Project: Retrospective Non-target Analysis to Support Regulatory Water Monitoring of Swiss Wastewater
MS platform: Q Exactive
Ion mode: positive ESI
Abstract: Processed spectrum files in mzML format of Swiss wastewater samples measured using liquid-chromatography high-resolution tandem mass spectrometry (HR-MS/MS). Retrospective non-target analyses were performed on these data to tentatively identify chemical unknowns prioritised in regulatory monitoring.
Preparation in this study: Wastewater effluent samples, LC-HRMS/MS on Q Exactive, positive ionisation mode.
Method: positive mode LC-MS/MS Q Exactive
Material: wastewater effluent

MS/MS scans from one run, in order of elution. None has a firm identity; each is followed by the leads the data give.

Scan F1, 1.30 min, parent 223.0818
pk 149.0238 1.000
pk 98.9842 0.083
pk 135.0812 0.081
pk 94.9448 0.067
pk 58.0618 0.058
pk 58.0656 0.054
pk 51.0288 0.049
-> By mass alone: 58.0656 C3H8N+.

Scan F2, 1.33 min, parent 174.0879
pk 130.0977 1.000 (C5H12N3O+)
pk 159.0776 0.380
pk 71.0494 0.286 (C4H7O+)
pk 84.9598 0.238
pk 70.0657 0.237 (C4H8N+)
pk 117.9803 0.225
pk 134.0812 0.202 (C5H12NO3+)
pk 116.9725 0.186
pk 113.0711 0.158 (C5H9N2O+)
pk 99.9611 0.123
-> Tentative composition C6H12N3O3+. Estimated probability 0.71.
Ranked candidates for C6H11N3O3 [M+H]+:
- 2-oxoarginine, N=C(N)NCCCC(=O)C(=O)O 33%
- not listed 67%

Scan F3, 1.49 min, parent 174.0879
pk 130.0980 1.000 (C5H12N3O+)
pk 70.0654 0.422 (C4H8N+)
pk 134.0821 0.335 (C5H12NO3+)
pk 71.0494 0.299 (C4H7O+)
pk 159.0766 0.280
pk 117.9801 0.225
pk 114.9564 0.218
pk 116.9722 0.162
pk 113.9537 0.147
pk 113.0715 0.127 (C5H9N2O+)
-> Tentative composition C6H12N3O3+. Estimated probability 0.71.
Ranked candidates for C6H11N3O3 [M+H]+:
- 2-oxoarginine, N=C(N)NCCCC(=O)C(=O)O 33%
- not listed 67%

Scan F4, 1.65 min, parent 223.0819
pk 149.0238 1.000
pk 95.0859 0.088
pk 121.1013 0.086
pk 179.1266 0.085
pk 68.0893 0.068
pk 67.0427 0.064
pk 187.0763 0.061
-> Unknown.

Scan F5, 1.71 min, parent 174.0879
pk 130.0982 1.000 (C5H12N3O+)
pk 71.0493 0.611 (C4H7O+)
pk 113.0710 0.469 (C5H9N2O+)
pk 159.0769 0.467
pk 70.0653 0.449 (C4H8N+)
pk 116.9728 0.272
pk 134.0818 0.245 (C5H12NO3+)
pk 99.9611 0.240
pk 84.9600 0.238
pk 117.9802 0.208
-> Tentative composition C6H12N3O3+. Estimated probability 0.71.
Ranked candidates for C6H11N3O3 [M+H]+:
- 2-oxoarginine, N=C(N)NCCCC(=O)C(=O)O 33%
- not listed 67%

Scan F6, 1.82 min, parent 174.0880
pk 130.0978 1.000 (C5H12N3O+)
pk 159.0770 0.396
pk 70.0653 0.300 (C4H8N+)
pk 117.9800 0.289
pk 71.0494 0.259 (C4H7O+)
pk 113.0715 0.207 (C5H9N2O+)
pk 116.9724 0.178
pk 114.9569 0.155
pk 84.9600 0.142
pk 82.0503 0.121
-> Tentative composition C6H12N3O3+. Estimated probability 0.71.
Ranked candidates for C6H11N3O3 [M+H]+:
- 2-oxoarginine, N=C(N)NCCCC(=O)C(=O)O 33%
- not listed 67%

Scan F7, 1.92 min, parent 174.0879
pk 130.0979 1.000 (C5H12N3O+)
pk 71.0494 0.410 (C4H7O+)
pk 113.0713 0.338 (C5H9N2O+)
pk 159.0770 0.323
pk 134.0816 0.285 (C5H12NO3+)
pk 84.9601 0.270
pk 70.0652 0.260 (C4H8N+)
pk 117.9798 0.234
pk 116.9723 0.232
pk 113.9538 0.200
-> Tentative composition C6H12N3O3+. Estimated probability 0.71.
Ranked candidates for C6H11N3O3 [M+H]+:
- 2-oxoarginine, N=C(N)NCCCC(=O)C(=O)O 33%
- not listed 67%

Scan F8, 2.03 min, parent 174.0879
pk 130.0981 1.000 (C5H12N3O+)
pk 159.0770 0.648
pk 113.0713 0.595 (C5H9N2O+)
pk 70.0654 0.416 (C4H8N+)
pk 116.9722 0.357
pk 71.0494 0.356 (C4H7O+)
pk 84.9598 0.272
pk 117.9794 0.233
pk 116.0715 0.185 (C5H10NO2+)
pk 134.0815 0.142 (C5H12NO3+)
-> Tentative composition C6H12N3O3+. Estimated probability 0.71.
Ranked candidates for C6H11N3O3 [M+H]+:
- 2-oxoarginine, N=C(N)NCCCC(=O)C(=O)O 33%
- not listed 67%
